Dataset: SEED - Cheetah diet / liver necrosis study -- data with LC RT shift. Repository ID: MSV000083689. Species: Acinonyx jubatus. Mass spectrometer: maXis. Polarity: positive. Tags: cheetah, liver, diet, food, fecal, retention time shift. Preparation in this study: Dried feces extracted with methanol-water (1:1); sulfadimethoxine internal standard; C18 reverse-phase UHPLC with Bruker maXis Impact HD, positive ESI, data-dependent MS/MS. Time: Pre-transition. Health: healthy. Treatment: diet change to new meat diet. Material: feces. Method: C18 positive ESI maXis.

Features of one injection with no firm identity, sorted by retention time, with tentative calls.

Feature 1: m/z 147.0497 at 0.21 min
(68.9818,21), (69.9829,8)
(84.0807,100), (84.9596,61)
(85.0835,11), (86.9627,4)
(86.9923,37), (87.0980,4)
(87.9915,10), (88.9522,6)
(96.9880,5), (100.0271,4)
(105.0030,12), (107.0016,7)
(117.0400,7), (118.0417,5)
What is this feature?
Precursor loses C3H6 to 105.0030.

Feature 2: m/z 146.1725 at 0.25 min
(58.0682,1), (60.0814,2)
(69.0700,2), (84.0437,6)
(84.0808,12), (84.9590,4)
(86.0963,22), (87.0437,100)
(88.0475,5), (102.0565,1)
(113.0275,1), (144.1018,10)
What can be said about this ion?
No annotation.

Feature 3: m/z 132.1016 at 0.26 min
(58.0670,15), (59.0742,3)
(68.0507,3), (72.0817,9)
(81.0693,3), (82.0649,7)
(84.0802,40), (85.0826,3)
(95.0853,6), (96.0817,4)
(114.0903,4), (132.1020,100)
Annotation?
The ion is C6H14NO2+. A better scan would help confirm this. (p = 0.97).
Assigned peaks: 132.1020: C6H14NO2+ (precursor) | 114.0903: C6H12NO+ | 84.0802: C5H10N+ | 82.0649: C5H8N+

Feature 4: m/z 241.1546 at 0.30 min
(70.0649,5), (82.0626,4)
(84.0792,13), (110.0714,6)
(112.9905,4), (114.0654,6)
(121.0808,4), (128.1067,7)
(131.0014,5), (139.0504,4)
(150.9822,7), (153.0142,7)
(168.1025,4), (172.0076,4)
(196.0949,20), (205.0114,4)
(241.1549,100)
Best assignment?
The ion is C12H21N2O3+. A better scan would help confirm this.

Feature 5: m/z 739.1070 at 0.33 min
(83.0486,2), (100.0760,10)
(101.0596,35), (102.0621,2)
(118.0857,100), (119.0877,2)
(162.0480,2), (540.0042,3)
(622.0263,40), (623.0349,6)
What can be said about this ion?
Low-mass fragments fit 118.0857 C5H12NO2+, 101.0596 C5H9O2+, 100.0760 C5H10NO+.

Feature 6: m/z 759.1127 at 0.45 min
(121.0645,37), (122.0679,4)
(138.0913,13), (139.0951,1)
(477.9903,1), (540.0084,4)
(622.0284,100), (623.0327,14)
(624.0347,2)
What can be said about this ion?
Low-mass fragments fit 138.0913 C8H12NO+, 121.0645 C8H9O+.

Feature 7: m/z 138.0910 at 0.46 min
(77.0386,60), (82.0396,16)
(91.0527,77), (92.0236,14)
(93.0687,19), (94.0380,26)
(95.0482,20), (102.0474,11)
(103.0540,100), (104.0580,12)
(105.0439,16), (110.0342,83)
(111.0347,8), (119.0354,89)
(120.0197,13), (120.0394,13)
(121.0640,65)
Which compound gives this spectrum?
The ion is C8H12NO+.

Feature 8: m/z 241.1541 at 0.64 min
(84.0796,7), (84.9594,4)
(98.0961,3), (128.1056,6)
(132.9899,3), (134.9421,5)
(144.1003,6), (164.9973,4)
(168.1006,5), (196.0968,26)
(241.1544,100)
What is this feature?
Tentative composition C12H21N2O3+. A better scan would help confirm this.

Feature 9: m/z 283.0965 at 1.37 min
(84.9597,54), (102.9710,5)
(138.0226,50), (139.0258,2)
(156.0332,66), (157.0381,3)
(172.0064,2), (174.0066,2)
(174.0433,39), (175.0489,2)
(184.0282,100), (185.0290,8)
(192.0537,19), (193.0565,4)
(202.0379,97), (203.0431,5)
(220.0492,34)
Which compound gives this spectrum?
Reads as calcium adduct ion (CaC11H19N2O4+). (p = 0.78)

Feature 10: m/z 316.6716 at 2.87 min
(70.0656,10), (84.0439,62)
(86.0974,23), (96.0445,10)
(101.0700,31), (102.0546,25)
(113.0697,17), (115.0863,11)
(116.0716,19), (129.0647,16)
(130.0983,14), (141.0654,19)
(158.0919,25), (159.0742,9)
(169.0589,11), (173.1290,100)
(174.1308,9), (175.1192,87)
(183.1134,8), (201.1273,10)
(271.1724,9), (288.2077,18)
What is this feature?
Low-mass fragments fit 115.0863 C5H11N2O+, 102.0546 C4H8NO2+, 96.0445 C5H6NO+, 84.0439 C4H6NO+, 70.0656 C4H8N+.

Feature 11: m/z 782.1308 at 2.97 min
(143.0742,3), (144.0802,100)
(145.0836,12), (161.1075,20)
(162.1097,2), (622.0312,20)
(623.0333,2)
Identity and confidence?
Low-mass fragments fit 161.1075 C10H13N2+, 144.0802 C10H10N+.

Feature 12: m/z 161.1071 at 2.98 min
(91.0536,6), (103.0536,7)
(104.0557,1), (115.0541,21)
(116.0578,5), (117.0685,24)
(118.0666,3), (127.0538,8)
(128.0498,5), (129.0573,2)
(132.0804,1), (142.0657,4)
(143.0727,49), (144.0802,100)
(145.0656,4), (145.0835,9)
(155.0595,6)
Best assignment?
Likely Tryptamine, NCCc1c[nH]c2ccccc12 (C10H12N2, [M+H]+). (p = 0.83).
Assigned peaks: 144.0802: C10H10N+ | 143.0727: C10H9N+• | 115.0541: C9H7+ | 103.0536: C8H7+ | 91.0536: C7H7+
Candidates for C10H12N2 [M+H]+, with the chance of each: Tryptamine, NCCc1c[nH]c2ccccc12: 0.83 | something else: 0.17

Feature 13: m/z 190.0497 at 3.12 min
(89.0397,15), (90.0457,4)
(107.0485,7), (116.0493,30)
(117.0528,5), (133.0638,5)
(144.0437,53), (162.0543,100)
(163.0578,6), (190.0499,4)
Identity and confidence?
Likely Kynurenic acid, O=C(O)c1cc(=O)c2ccccc2[nH]1 (C10H7NO3, [M+H]+). (p = 0.78).
Assigned peaks: 190.0499: C10H8NO3+ (precursor) | 162.0543: C9H8NO2+ | 144.0437: C9H6NO+ | 116.0493: C8H6N+ | 107.0485: C7H7O+
Candidates for C10H7NO3 [M+H]+, with the chance of each: Kynurenic acid, O=C(O)c1cc(=O)c2ccccc2[nH]1: 0.78 | 8-hydroxy-2-quinolinecarboxylic acid, O=C(O)c1ccc2cccc(O)c2n1: 0.05 | something else: 0.17

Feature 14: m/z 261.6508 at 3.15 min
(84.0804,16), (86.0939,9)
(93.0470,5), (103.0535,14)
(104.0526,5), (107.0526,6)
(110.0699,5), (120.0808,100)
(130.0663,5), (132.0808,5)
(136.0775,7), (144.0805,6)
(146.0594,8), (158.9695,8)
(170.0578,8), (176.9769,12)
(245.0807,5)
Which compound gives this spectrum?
Not annotated.

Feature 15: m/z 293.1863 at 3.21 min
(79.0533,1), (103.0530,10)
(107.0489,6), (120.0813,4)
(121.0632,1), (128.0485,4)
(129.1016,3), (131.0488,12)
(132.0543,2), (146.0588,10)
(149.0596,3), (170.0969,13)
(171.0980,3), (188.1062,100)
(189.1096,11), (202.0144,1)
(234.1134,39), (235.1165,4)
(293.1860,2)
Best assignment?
The ion is C16H25N2O3+. Class: Carboxylic acids and derivatives. A better scan would help confirm this. (p = 0.96).
Assigned peaks: 293.1860: C16H25N2O3+ (precursor) | 188.1062: C12H14NO+ | 131.0488: C9H7O+ | 107.0489: C7H7O+

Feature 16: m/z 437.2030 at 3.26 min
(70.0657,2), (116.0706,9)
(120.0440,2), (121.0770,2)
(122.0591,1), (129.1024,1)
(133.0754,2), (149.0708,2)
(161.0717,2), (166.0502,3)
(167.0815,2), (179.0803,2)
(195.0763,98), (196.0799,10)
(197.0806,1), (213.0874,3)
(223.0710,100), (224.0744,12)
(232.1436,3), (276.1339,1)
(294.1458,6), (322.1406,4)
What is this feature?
Tentative composition C20H29N4O7+. (p = 0.58).
Assigned peaks: 223.0710: C10H11N2O4+ | 195.0763: C9H11N2O3+ | 116.0706: C5H10NO2+

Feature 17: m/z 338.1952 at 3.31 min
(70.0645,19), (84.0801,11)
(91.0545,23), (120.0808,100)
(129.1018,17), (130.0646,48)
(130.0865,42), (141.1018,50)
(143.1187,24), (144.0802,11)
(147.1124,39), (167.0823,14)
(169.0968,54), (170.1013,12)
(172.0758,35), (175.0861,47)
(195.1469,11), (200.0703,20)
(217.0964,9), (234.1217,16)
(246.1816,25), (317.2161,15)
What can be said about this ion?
Low-mass fragments fit 147.1124 C6H15N2O2+, 144.0802 C10H10N+, 141.1018 C7H13N2O+, 130.0865 C6H12NO2+, 130.0646 C9H8N+, 129.1018 C6H13N2O+, 120.0808 C8H10N+, 91.0545 C7H7+, 84.0801 C5H10N+, 70.0645 C4H8N+.

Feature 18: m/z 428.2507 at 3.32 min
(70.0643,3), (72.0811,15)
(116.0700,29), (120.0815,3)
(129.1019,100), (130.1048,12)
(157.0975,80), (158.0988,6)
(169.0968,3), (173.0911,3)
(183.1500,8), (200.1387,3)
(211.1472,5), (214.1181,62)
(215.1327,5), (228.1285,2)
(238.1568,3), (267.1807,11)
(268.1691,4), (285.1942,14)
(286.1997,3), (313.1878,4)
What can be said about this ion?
[M+H]+ of C19H33N5O6; a weak lead is CC(C)C(NC(=O)CN)C(=O)NCC(=O)NC(C(=O)N1CCCC1C(=O)O)C(C)C or something close to it. (p = 0.61).
Assigned peaks: 214.1181: C9H16N3O3+ | 211.1472: C16H19+ | 157.0975: C7H13N2O2+ | 129.1019: C6H13N2O+ | 116.0700: C5H10NO2+ | 72.0811: C4H10N+
Candidates for C19H33N5O6 [M+H]+, with the chance of each: CC(C)C(NC(=O)CN)C(=O)NCC(=O)NC(C(=O)N1CCCC1C(=O)O)C(C)C: 0.61 | something else: 0.39

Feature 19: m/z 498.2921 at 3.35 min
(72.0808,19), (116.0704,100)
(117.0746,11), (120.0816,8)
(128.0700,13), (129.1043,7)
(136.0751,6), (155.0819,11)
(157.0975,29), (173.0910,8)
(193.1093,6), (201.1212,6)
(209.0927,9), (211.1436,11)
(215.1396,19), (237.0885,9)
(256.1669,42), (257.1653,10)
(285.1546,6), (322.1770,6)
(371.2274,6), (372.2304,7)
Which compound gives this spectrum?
Ion C23H40N5O7+, likely [M+H]+ of C23H39N5O7; structure open. (p = 0.74).
Assigned peaks: 371.2274: C17H31N4O5+ | 285.1546: C12H21N4O4+ | 257.1653: C16H21N2O+ | 215.1396: C10H19N2O3+ | 211.1436: C11H19N2O2+ | 209.0927: C10H13N2O3+ | 173.0910: C7H13N2O3+ | 157.0975: C7H13N2O2+ | 155.0819: C7H11N2O2+ | 136.0751: C8H10NO+ | 128.0700: C6H10NO2+ | 116.0704: C5H10NO2+ | 72.0808: C4H10N+

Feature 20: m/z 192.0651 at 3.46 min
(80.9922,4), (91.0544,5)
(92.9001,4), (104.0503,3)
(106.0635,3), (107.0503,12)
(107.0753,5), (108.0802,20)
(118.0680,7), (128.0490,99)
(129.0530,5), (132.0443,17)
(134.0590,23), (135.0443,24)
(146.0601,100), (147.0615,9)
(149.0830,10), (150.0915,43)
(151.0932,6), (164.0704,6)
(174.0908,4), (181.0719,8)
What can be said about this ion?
Ion C10H10NO3+, likely [M+H]+ of C10H9NO3; structure open. A better scan would help confirm this. (p = 0.72).
Assigned peaks: 164.0704: C9H10NO2+ | 146.0601: C9H8NO+ | 135.0443: C8H7O2+ | 134.0590: C8H8NO+ | 132.0443: C8H6NO+ | 128.0490: C9H6N+ | 108.0802: C7H10N+ | 91.0544: C7H7+

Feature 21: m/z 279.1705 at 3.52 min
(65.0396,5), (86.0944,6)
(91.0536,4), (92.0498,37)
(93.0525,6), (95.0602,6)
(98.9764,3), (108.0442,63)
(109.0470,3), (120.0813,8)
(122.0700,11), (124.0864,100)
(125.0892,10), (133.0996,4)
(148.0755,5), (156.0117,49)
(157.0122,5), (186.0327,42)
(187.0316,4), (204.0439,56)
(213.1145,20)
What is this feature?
Tentative composition C15H23N2O3+. Some main peaks are unassigned, so the spectrum may be mixed.

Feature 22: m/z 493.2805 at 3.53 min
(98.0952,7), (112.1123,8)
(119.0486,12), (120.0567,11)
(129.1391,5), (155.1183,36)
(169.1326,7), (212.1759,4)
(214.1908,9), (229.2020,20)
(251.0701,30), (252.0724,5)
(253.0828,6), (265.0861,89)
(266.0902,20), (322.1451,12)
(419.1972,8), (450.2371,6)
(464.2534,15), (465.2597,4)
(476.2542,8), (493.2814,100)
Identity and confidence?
[M+H]+ of C28H36N4O4; a weak lead is O=C1C2c3cc(ccc3OC2c2ccc(O)cc2)C2CC(O)=NCCCN1CCCCNCCCN2 or something close to it. (p = 0.51).
Assigned peaks: 493.2814: C28H37N4O4+ (precursor) | 476.2542: C28H34N3O4+ | 464.2534: C27H34N3O4+ | 450.2371: C26H32N3O4+ | 419.1972: C25H27N2O4+ | 265.0861: C17H13O3+ | 251.0701: C16H11O3+ | 229.2020: C11H25N4O+ | 214.1908: C11H24N3O+ | 212.1759: C11H22N3O+ | 169.1326: C9H17N2O+ | 155.1183: C8H15N2O+ | 129.1391: C7H17N2+ | 120.0567: C8H8O+• | 119.0486: C8H7O+ | 112.1123: C7H14N+
Candidates for C28H36N4O4 [M+H]+, with the chance of each: O=C1C2c3cc(ccc3OC2c2ccc(O)cc2)C2CC(O)=NCCCN1CCCCNCCCN2: 0.35 | O=C1CC2NCCCNCCCCN(CCCN1)C(=O)C=Cc1ccc(O)c(c1)Oc1ccc2cc1: 0.12 | O=C1CC2NCCCNCCCCN(CCCN1)C(=O)C1c3c(cccc32)OC1c1ccc(O)cc1: 0.11 | O=C1CC2NCCCCNCCCN(CCCN1)C(=O)C1c3cc2ccc3OC1c1ccc(O)cc1: 0.06 | something else: 0.36
